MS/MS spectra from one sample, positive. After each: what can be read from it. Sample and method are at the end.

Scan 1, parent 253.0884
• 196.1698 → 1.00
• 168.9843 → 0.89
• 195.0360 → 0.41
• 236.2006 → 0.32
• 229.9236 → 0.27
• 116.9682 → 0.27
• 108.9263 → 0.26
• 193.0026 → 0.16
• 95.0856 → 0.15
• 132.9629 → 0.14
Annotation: Low-mass fragments fit 95.0856 C7H11+. Elutes at 26.2 min.

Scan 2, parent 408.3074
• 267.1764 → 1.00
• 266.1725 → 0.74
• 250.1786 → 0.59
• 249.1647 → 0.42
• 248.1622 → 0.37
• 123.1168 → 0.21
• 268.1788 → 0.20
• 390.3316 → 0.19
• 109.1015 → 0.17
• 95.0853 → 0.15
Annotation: Low-mass fragments fit 123.1168 C9H15+, 109.1015 C8H13+, 95.0853 C7H11+. Elutes at 26.3 min.

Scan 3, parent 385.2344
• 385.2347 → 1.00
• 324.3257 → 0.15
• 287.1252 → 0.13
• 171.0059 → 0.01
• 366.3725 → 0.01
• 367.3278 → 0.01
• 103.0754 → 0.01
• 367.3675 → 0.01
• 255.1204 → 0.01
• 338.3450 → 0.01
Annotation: The ion is C22H34NaO4+. Elutes at 26.4 min.

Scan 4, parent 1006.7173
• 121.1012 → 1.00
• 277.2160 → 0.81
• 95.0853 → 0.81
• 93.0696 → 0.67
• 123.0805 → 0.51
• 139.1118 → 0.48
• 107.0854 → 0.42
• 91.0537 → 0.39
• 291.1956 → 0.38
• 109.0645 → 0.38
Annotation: Low-mass fragments fit 139.1118 C9H15O+, 123.0805 C8H11O+, 121.1012 C9H13+, 107.0854 C8H11+, 95.0853 C7H11+, 93.0696 C7H9+, 91.0537 C7H7+. Elutes at 26.7 min.

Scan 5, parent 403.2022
• 347.1408 → 1.00 [C19H24O4P+ (loss of C4H8)]
• 403.2032 → 0.85 [C23H32O4P+ precursor]
• 291.0782 → 0.47 [C15H16O4P+]
• 283.2632 → 0.08
Annotation: Tentative composition C23H32O4P+. Confidence 0.60. Elutes at 26.8 min.
Candidates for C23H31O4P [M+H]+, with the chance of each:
  Cc1cc2c(c(C(C)(C)C)c1)OP(=O)(O)Oc1c(cc(C)cc1C(C)(C)C)C2 (0.16)
  not listed (0.84)

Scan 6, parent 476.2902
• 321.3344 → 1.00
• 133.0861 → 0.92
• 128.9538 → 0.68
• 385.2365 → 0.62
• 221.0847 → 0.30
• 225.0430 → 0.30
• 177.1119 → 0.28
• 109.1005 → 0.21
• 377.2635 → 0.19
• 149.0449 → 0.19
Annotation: Low-mass fragments fit 133.0861 C6H13O3+, 109.1005 C8H13+. Elutes at 26.9 min.

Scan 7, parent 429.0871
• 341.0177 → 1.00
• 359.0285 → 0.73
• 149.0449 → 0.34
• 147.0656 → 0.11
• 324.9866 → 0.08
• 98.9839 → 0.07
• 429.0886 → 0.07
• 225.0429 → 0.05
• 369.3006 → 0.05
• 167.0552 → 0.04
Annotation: Likely siloxane background ion. Confidence 0.95. Elutes at 27.0 min.

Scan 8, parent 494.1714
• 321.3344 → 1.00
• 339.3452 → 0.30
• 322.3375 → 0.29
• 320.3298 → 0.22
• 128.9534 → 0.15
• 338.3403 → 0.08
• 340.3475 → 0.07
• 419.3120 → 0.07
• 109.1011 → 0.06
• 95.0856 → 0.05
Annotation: Low-mass fragments fit 109.1011 C8H13+, 95.0856 C7H11+. Elutes at 27.0 min.

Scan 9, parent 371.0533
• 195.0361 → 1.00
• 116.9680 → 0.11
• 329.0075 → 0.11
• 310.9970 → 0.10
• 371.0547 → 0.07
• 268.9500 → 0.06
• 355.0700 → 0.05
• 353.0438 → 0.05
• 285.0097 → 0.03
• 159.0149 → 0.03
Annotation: Likely metal adduct ion. A better scan would help confirm this. Confidence 0.76. Elutes at 27.0 min.

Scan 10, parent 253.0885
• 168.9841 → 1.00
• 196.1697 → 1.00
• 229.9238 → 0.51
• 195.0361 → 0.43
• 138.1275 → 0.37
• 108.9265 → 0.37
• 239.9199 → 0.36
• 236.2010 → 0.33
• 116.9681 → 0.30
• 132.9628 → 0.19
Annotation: Unassigned. Elutes at 27.3 min.

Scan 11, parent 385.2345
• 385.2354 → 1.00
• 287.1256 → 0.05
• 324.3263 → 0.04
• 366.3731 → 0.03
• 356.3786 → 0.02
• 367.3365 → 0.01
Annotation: The ion is C22H34NaO4+. A better scan would help confirm this. Elutes at 27.4 min.

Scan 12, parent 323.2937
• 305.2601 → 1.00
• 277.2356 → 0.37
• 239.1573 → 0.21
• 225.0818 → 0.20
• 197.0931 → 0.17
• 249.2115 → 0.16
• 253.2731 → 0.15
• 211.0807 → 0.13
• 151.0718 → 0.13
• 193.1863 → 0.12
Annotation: The ion is C21H39O2+. A better scan would help confirm this. Much of the strong signal is not assigned to this ion. Elutes at 27.4 min.

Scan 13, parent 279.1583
• 149.0235 → 1.00 [C8H5O3+]
• 261.2202 → 0.22
• 109.1012 → 0.20 [C8H13+]
• 261.2586 → 0.17
• 237.1250 → 0.12
• 121.1000 → 0.12
• 256.1702 → 0.12
• 205.8843 → 0.11
• 95.0857 → 0.10 [C7H11+]
• 127.1676 → 0.10
Annotation: Ion C16H23O4+, likely [M+H]+ of C16H22O4; structure open. Confidence 0.84. Elutes at 27.5 min.
Candidates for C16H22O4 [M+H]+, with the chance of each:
  Dibutyl phthalate, CCCCOC(=O)c1ccccc1C(=O)OCCCC (0.12)
  Octyl hydrogen phthalate, CCCCCCCCOC(=O)c1ccccc1C(=O)O (0.03)
  Diisobutyl phthalate, CC(C)COC(=O)c1ccccc1C(=O)OCC(C)C (0.03)
  not listed (0.82)

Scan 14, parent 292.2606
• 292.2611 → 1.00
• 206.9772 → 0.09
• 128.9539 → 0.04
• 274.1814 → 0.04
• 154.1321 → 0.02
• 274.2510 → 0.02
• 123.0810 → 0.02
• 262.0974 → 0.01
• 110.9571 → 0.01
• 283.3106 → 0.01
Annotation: Tentative composition C17H35NNaO+. Another ion of the same compound would help confirm this. Elutes at 27.7 min.

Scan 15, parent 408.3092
• 136.0427 → 1.00
• 109.1011 → 0.72 [C8H13+]
• 95.0853 → 0.71 [C7H11+]
• 149.1326 → 0.65 [C11H17+]
• 121.1012 → 0.59 [C9H13+]
• 123.1168 → 0.56 [C9H15+]
• 135.1168 → 0.46 [C10H15+]
• 107.0854 → 0.34 [C8H11+]
• 93.0696 → 0.26 [C7H9+]
• 137.1326 → 0.25 [C10H17+]
Annotation: Tentative composition C24H42NO4+. A better scan would help confirm this. Confidence 0.78. Elutes at 27.9 min.

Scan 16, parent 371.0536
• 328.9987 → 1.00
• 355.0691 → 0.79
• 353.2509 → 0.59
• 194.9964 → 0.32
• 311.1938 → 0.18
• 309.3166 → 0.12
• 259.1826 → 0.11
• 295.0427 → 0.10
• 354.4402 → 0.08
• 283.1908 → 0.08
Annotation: Likely metal adduct ion. A better scan would help confirm this. Confidence 0.75. Elutes at 28.0 min.

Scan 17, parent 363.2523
• 149.0233 → 1.00 [C8H5O3+]
• 251.1252 → 0.47
• 95.0854 → 0.24 [C7H11+]
• 109.1008 → 0.22 [C8H13+]
• 121.1011 → 0.20 [C9H13+]
• 123.1165 → 0.18 [C9H15+]
• 104.9911 → 0.15
• 138.9999 → 0.14
• 345.3194 → 0.12
• 128.9537 → 0.11
Annotation: [M+H]+ of C22H34O4; a weak lead is Diheptyl phthalate, CCCCCCCOC(=O)c1ccccc1C(=O)OCCCCCCC or something close to it. Confidence 0.55. Elutes at 28.1 min.
Candidates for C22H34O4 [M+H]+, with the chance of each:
  Diheptyl phthalate, CCCCCCCOC(=O)c1ccccc1C(=O)OCCCCCCC (0.09)
  Diisoheptyl phthalate, CC(C)CCCCOC(=O)c1ccccc1C(=O)OCCCCC(C)C (0.04)
  not listed (0.87)

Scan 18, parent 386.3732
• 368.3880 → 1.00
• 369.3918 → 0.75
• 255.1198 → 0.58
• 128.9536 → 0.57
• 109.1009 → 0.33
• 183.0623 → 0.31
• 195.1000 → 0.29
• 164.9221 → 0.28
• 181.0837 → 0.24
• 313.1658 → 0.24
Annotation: The ion is C22H48N3O2+. A better scan would help confirm this. Elutes at 28.2 min.

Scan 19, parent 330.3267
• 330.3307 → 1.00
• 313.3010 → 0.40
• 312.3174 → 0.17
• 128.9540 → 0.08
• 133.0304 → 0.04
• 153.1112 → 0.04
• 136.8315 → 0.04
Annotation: Mass differences fit NH3 to 313.3010, H2O to 312.3174. Elutes at 28.2 min.

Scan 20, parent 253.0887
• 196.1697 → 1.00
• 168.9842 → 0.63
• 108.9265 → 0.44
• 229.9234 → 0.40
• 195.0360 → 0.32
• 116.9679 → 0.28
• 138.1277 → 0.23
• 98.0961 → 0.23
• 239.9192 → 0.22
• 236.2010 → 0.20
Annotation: No confident match or formula. Elutes at 28.3 min.

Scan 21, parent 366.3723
• 366.3727 → 1.00 [C24H48NO+ precursor]
• 254.2478 → 0.22 [C16H32NO+]
• 226.2165 → 0.21 [C14H28NO+]
• 268.2635 → 0.21 [C17H34NO+ (loss of C7H14)]
• 240.2323 → 0.21 [C15H30NO+]
• 212.2009 → 0.20 [C13H26NO+]
• 198.1853 → 0.17 [C12H24NO+]
• 282.2791 → 0.17 [C18H36NO+ (loss of C6H12)]
• 296.2946 → 0.16 [C19H38NO+ (loss of C5H10)]
• 184.1696 → 0.15 [C11H22NO+]
Annotation: [M+H]+ of C24H47NO; a weak lead is N-pentylnonadec-9-enamide, CCCCCCCCCC=CCCCCCCCC(=O)NCCCCC or something close to it. Class: Fatty Acyls. Confidence 0.52. Elutes at 28.4 min.

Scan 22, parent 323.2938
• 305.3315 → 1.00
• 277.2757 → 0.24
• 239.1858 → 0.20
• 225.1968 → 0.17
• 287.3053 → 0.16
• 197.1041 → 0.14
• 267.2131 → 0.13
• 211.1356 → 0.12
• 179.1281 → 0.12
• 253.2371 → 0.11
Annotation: The ion is C21H39O2+. A better scan would help confirm this. Much of the strong signal is not assigned to this ion. Elutes at 28.5 min.

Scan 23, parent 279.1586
• 149.0233 → 1.00 [C8H5O3+]
• 261.2214 → 0.26
• 121.1006 → 0.16 [C9H13+]
• 109.1014 → 0.15 [C8H13+]
• 95.0854 → 0.12 [C7H11+]
• 233.1521 → 0.11
• 261.1793 → 0.10
• 135.1160 → 0.10 [C10H15+]
• 212.7889 → 0.10
• 163.1448 → 0.09
Annotation: Ion C16H23O4+, likely [M+H]+ of C16H22O4; structure open. Class: Benzene and substituted derivatives. Confidence 0.87. Elutes at 28.7 min.
Candidates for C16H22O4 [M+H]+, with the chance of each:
  Dibutyl phthalate, CCCCOC(=O)c1ccccc1C(=O)OCCCC (0.10)
  not listed (0.90)

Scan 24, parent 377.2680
• 149.0234 → 1.00 [C8H5O3+]
• 128.9537 → 0.89
• 293.1868 → 0.77
• 302.1871 → 0.68 [C19H26O3+•]
• 292.2029 → 0.30 [C18H28O3+•]
• 123.1169 → 0.29 [C9H15+]
• 358.2488 → 0.28 [C23H34O3+•]
• 303.1913 → 0.27
• 95.0855 → 0.25 [C7H11+]
• 109.1014 → 0.24 [C8H13+]
Annotation: Tentative composition C23H37O4+. Confidence 0.51. Elutes at 28.8 min.

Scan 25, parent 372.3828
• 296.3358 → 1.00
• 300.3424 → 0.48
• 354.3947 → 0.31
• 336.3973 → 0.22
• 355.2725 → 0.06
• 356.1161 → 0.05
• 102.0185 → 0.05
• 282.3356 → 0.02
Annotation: Tentative composition C23H50NO2+. A better scan would help confirm this. Much of the strong signal is not assigned to this ion. Elutes at 29.0 min.

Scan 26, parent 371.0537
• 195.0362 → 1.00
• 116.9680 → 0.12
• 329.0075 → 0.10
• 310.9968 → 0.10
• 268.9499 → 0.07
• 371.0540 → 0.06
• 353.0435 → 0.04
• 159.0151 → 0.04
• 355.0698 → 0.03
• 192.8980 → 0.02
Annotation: Likely metal adduct ion. A better scan would help confirm this. Confidence 0.76. Elutes at 29.0 min.

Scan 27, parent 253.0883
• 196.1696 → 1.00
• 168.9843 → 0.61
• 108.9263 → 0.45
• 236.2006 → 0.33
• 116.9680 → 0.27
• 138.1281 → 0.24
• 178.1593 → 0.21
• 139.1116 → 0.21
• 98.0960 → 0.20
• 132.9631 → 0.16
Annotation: Not annotated. Elutes at 29.4 min.

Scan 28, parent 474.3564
• 195.1381 → 1.00 [C12H19O2+]
• 196.1414 → 0.67
• 419.2253 → 0.16
• 363.1631 → 0.07
• 376.2596 → 0.06
• 151.1477 → 0.05 [C11H19+]
• 100.1117 → 0.04
• 362.1599 → 0.04
• 139.0753 → 0.04
• 109.1012 → 0.04
Annotation: Tentative composition C29H48NO4+. A better scan would help confirm this. Confidence 0.77. Elutes at 29.4 min.

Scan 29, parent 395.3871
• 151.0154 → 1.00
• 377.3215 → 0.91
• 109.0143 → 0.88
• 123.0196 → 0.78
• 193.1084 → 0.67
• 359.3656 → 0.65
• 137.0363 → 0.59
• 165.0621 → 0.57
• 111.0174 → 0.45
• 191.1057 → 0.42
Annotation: The ion is C26H51O2+. A better scan would help confirm this. Much of the strong signal is not assigned to this ion. Elutes at 29.5 min.

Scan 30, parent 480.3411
• 308.3311 → 1.00 [C21H42N+]
• 326.3418 → 0.40 [C21H44NO+]
• 286.3104 → 0.30 [C18H40NO+]
• 462.3340 → 0.22 [C24H49NO5P+ (loss of H2O)]
• 406.3080 → 0.12 [C21H45NO4P+ (loss of C3H6O2)]
• 183.1491 → 0.08
• 155.0102 → 0.04
• 128.9533 → 0.03
Annotation: Likely the lipid LPE O-19:1 (C24H50NO6P, [M+H]+). Confidence 0.85. Elutes at 29.5 min.

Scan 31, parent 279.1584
• 149.0233 → 1.00 [C8H5O3+]
• 109.1012 → 0.24 [C8H13+]
• 261.2223 → 0.17
• 261.2600 → 0.15
• 95.0855 → 0.14 [C7H11+]
• 121.1010 → 0.13 [C9H13+]
• 123.1168 → 0.11 [C9H15+]
• 261.1425 → 0.10
• 123.0797 → 0.10 [C8H11O+]
• 149.1334 → 0.09 [C11H17+]
Annotation: Ion C16H23O4+, likely [M+H]+ of C16H22O4; structure open. Confidence 0.94. Elutes at 29.7 min.
Candidates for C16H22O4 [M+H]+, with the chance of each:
  Dibutyl phthalate, CCCCOC(=O)c1ccccc1C(=O)OCCCC (0.20)
  Diisobutyl phthalate, CC(C)COC(=O)c1ccccc1C(=O)OCC(C)C (0.11)
  MEHP, CCCCC(CC)COC(=O)c1ccccc1C(=O)O (0.06)
  Octyl hydrogen phthalate, CCCCCCCCOC(=O)c1ccccc1C(=O)O (0.04)
  not listed (0.59)

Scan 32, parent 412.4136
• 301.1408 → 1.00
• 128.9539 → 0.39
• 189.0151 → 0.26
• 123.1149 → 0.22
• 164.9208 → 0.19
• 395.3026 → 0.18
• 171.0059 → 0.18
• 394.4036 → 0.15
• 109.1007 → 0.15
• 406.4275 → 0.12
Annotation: Tentative composition C26H54NO2+. A better scan would help confirm this. Much of the strong signal is not assigned to this ion. Elutes at 29.7 min.

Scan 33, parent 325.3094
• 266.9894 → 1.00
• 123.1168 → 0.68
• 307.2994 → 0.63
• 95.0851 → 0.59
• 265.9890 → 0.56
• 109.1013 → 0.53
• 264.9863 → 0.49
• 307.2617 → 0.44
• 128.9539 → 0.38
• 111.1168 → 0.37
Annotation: Tentative composition C21H41O2+. Elutes at 29.9 min.

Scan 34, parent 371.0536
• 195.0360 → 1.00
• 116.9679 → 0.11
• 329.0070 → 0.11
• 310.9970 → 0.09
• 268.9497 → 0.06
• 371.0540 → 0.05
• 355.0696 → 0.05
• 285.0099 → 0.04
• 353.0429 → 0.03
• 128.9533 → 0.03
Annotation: Likely metal adduct ion. A better scan would help confirm this. Confidence 0.76. Elutes at 30.1 min.

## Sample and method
Source: Homo sapiens
MS platform: LTQ Orbitrap Velos
Preparation in this study: MPLEx chloroform/methanol extraction; lipid (organic) phase dried and analysed by LC-MS/MS in positive mode on an LTQ Orbitrap Velos.
Treatment: icMERS-CoV infection
Method: lipidomics, positive mode
Time: 0 hours
Material: Calu-3 2B4 cells
Dataset: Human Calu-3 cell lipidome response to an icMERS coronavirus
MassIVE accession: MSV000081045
